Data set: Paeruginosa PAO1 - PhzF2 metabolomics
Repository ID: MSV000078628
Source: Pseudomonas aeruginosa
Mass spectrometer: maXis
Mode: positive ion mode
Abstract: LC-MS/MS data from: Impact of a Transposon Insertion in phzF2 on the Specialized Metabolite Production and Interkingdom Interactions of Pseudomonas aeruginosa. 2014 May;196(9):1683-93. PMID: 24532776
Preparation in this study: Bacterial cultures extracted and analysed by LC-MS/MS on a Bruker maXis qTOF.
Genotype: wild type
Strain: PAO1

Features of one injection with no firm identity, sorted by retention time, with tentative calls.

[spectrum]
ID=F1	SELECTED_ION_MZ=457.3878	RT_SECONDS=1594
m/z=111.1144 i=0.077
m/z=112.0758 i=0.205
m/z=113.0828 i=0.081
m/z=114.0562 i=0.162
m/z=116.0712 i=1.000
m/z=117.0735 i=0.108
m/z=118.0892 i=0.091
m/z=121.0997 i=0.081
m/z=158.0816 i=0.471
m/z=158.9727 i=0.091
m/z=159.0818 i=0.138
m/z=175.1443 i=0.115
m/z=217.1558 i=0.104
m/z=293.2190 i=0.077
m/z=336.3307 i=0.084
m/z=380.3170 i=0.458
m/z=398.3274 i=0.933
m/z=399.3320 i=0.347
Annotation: Small ions: 116.0712 C5H10NO2+, 114.0562 C5H8NO2+. No confident formula. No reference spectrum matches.

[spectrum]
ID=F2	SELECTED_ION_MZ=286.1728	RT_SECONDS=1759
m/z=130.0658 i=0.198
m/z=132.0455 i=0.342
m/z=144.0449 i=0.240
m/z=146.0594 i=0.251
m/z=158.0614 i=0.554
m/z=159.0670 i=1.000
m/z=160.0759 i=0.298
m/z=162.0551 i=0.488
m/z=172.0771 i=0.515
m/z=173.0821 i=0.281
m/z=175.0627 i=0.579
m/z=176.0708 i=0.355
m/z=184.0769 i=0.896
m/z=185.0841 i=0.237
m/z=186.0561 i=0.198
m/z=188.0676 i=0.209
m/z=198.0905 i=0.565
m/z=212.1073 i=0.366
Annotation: No confident formula. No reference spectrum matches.

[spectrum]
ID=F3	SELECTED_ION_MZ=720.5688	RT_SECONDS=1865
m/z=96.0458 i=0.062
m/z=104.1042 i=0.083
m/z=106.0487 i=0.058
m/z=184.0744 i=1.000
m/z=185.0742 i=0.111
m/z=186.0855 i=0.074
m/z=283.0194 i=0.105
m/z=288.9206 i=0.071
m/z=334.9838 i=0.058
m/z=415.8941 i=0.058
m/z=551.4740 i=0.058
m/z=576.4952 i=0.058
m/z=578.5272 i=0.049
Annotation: Small ions: 106.0487 C3H8NO3+, 96.0458 C5H6NO+. No confident formula. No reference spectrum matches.

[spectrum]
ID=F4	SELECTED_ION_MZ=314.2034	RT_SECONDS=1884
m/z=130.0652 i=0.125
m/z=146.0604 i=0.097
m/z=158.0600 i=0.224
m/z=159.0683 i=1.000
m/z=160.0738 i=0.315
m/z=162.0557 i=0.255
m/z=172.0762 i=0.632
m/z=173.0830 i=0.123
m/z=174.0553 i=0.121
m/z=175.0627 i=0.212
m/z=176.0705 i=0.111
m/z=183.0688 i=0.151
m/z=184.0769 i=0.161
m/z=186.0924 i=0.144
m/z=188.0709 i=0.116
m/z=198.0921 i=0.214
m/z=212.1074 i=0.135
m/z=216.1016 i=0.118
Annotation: Reads as calcium adduct ion (CaC18H30N2+).

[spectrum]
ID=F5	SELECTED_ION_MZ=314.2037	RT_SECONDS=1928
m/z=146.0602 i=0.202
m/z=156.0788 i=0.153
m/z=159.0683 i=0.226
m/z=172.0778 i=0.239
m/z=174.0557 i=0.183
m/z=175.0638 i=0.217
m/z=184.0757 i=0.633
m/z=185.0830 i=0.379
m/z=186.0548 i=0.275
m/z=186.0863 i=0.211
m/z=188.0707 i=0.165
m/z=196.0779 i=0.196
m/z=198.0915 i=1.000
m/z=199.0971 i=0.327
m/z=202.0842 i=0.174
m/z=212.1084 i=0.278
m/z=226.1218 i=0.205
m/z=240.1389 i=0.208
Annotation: Reads as calcium adduct ion (CaC18H30N2+).

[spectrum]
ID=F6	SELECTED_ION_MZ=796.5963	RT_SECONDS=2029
m/z=104.1081 i=0.073 ion=C5H14NO+
m/z=129.9887 i=0.066
m/z=146.9827 i=0.069 ion=C4H4O4P+
m/z=158.9667 i=0.076
m/z=184.0730 i=1.000 ion=C5H15NO4P+
m/z=185.0760 i=0.066
m/z=265.2791 i=0.066
m/z=267.2811 i=0.069
m/z=362.9212 i=0.066
m/z=366.1263 i=0.055
m/z=591.5575 i=0.055
m/z=652.5397 i=0.069 ion=C39H75NO4P+
m/z=653.5483 i=0.069
m/z=656.5703 i=0.059 ion=C39H79NO4P+
m/z=721.3311 i=0.066
m/z=735.5307 i=0.059 ion=C43H76O7P+ (C2H7NO lost)
m/z=737.5426 i=0.100 ion=C43H78O7P+ (C2H5NO lost)
m/z=738.5381 i=0.107 ion=C42H77NO7P+ (C3H6O lost)
Annotation: Ion formula probably C45H83NO8P+.

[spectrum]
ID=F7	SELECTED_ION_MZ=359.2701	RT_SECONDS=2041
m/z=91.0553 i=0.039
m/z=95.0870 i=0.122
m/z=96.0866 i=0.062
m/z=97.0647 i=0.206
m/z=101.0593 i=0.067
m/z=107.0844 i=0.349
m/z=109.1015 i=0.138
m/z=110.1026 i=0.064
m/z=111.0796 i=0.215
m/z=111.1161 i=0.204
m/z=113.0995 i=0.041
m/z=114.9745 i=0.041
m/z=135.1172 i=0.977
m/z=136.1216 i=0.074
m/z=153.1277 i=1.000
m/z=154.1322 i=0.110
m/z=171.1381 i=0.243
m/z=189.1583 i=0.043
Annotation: Small ions: 135.1172 C10H15+, 111.1161 C8H15+, 109.1015 C8H13+, 95.0870 C7H11+. Tentative formulas, best first: C22H35N2O2+ (78% of fragment height). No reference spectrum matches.

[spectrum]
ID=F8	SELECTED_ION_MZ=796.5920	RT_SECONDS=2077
m/z=146.9839 i=0.092 ion=C4H4O4P+
m/z=158.9662 i=0.092
m/z=164.0134 i=0.082
m/z=184.0743 i=1.000
m/z=184.1078 i=0.065
m/z=185.0789 i=0.075
m/z=186.0691 i=0.065
m/z=281.8997 i=0.068
m/z=362.9353 i=0.092
m/z=389.1529 i=0.068
m/z=390.8728 i=0.082
m/z=591.5688 i=0.078
m/z=656.5711 i=0.092 ion=C39H79NO4P+
m/z=735.5316 i=0.106 ion=C43H76O7P+ (C2H7NO lost)
m/z=737.5379 i=0.089
m/z=738.5508 i=0.068 ion=C42H77NO7P+ (C3H6O lost)
m/z=744.8634 i=0.068
m/z=794.5974 i=0.092
Annotation: Ion formula probably C45H83NO8P+.

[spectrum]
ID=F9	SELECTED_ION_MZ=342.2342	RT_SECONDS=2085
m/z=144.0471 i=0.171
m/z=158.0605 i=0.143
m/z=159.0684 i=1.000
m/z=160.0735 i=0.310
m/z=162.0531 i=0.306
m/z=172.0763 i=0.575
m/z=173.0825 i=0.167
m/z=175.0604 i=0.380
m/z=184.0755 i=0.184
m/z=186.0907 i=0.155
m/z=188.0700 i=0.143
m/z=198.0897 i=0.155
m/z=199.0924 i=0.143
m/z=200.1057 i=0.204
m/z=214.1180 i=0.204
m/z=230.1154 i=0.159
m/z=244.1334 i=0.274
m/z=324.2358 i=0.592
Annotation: Reads as calcium adduct ion (CaC17H36NO3+).

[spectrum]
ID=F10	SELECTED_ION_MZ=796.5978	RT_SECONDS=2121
m/z=98.9908 i=0.085
m/z=146.9780 i=0.075
m/z=173.1334 i=0.068 ion=C13H17+
m/z=184.0743 i=1.000
m/z=185.0763 i=0.126
m/z=186.0770 i=0.065
m/z=204.0839 i=0.072
m/z=248.2102 i=0.068
m/z=252.8756 i=0.072
m/z=281.2386 i=0.068
m/z=341.3041 i=0.068 ion=C21H41O3+
m/z=353.2735 i=0.075
m/z=536.4059 i=0.096 ion=C28H59NO6P+
m/z=591.5535 i=0.109
m/z=657.7253 i=0.078
m/z=735.5251 i=0.109
m/z=737.5529 i=0.096 ion=C43H78O7P+ (C2H5NO lost)
m/z=796.6050 i=0.160
Annotation: Ion formula probably C45H83NO8P+.

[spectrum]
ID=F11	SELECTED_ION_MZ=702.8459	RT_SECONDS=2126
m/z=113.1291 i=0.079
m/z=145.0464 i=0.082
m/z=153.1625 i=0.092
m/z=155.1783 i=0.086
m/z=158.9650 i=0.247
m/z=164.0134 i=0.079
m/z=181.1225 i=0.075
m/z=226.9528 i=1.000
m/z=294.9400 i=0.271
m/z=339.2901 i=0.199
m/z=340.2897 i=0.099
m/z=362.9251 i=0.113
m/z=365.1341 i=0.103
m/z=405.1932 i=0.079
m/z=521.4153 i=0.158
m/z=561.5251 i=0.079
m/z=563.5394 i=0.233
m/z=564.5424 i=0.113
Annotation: Small ions: 155.1783 C11H23+, 153.1625 C11H21+. No confident formula. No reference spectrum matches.

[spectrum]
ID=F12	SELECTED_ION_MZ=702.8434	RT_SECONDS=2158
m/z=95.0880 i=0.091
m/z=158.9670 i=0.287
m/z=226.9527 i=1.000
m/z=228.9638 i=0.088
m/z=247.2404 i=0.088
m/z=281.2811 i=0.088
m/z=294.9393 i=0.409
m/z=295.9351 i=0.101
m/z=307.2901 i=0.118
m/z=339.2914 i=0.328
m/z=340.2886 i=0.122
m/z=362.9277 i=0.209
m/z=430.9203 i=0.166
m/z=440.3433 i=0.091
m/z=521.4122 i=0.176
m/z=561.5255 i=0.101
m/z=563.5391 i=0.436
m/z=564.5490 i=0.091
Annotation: No confident formula. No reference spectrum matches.

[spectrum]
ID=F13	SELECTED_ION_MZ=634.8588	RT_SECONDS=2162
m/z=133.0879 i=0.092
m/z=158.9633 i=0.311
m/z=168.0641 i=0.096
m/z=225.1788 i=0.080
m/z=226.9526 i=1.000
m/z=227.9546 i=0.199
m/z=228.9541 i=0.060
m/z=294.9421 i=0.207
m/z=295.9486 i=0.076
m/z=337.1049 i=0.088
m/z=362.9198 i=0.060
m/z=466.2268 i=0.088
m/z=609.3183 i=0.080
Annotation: Likely inorganic or metal-containing ion.

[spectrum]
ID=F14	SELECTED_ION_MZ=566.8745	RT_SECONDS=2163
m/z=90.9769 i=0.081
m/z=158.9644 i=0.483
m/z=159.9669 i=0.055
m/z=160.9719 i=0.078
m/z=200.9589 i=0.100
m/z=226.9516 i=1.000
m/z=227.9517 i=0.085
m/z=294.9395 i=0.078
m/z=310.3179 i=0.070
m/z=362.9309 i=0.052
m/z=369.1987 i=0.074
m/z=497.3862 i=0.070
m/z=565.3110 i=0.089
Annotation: Likely inorganic or metal-containing ion.

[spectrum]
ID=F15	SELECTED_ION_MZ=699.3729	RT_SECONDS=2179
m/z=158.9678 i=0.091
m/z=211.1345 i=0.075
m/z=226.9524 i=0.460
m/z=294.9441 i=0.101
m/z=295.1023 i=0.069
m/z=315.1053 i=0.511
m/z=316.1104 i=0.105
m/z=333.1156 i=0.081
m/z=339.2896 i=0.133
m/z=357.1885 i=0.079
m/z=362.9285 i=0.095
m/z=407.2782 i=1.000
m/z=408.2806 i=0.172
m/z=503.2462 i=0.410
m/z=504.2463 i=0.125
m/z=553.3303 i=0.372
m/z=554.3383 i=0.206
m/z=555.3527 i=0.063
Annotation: Likely siloxane background ion. A better scan would help confirm this.
